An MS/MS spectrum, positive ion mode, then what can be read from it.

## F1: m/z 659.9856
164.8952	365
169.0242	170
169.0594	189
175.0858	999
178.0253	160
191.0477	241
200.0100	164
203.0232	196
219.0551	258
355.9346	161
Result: No confident formula. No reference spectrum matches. Retention 15 s.

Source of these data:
Sample origin: Bacteroides vulgatus
MS platform: impact HD
Setting: anaerobic
Strain: ATCC 8482
Extract: 50% methanol-water
Time: 48 h
Treatment: no supplement (control)
Medium: diluted BHI
Title: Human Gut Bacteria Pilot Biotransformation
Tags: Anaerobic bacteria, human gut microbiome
